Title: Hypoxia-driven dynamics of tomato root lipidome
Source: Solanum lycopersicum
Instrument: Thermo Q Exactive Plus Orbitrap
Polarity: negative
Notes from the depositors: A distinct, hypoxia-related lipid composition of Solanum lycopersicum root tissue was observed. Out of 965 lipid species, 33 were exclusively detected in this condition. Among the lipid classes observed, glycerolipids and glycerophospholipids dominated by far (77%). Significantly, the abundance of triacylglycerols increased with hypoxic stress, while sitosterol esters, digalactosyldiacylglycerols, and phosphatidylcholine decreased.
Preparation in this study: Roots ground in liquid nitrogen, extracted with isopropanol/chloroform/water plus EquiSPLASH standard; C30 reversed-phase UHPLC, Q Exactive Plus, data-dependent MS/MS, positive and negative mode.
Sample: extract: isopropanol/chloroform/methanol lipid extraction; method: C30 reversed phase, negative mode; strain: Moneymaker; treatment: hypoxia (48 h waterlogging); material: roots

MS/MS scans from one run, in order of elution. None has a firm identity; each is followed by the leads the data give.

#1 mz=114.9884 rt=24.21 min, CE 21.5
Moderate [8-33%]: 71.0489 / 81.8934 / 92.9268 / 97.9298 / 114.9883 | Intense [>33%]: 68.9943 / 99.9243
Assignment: Likely inorganic or metal-containing ion. This scan alone may not settle the call. The spectrum may be mixed.

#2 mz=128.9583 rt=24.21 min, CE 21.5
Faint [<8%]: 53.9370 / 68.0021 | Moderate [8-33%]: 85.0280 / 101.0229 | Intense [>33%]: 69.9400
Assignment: Likely inorganic or metal-containing ion. This scan alone may not settle the call. The spectrum may be mixed.

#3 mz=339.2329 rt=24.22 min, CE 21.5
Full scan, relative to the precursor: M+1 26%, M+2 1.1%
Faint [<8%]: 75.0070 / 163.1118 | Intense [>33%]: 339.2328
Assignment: [M-H]- of C23H32O2; probably 2,2`-Methylenebis(6-tert-butyl-p-cresol), Cc1cc(Cc2cc(C)cc(C(C)(C)C)c2O)c(O)c(C(C)(C)C)c1 or a near isomer. Class: Benzene and substituted derivatives.
Chance of each structure for C23H32O2 [M-H]-: 2,2`-Methylenebis(6-tert-butyl-p-cresol), Cc1cc(Cc2cc(C)cc(C(C)(C)C)c2O)c(O)c(C(C)(C)C)c1: 0.37; Cc1cc(O)c(C(C)(C)C)cc1Cc1cc(C(C)(C)C)c(O)cc1C: 0.04; not listed: 0.59

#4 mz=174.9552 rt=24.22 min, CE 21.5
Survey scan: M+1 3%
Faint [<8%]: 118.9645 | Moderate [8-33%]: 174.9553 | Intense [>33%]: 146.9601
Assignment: Likely inorganic or metal-containing ion.

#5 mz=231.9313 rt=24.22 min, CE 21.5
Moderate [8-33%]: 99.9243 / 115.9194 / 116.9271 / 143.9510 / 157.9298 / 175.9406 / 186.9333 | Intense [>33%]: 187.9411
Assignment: Likely inorganic or metal-containing ion.

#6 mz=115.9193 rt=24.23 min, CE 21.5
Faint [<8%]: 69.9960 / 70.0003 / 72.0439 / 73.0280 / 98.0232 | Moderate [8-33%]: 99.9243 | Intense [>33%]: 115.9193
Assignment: Likely inorganic or metal-containing ion. This scan alone may not settle the call.

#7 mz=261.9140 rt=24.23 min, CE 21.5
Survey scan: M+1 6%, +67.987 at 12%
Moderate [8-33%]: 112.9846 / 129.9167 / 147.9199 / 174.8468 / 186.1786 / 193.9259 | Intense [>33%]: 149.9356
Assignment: Likely inorganic or metal-containing ion.

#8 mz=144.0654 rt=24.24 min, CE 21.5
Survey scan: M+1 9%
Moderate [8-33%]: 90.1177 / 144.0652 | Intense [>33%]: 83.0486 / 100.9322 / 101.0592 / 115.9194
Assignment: Likely inorganic or metal-containing ion.
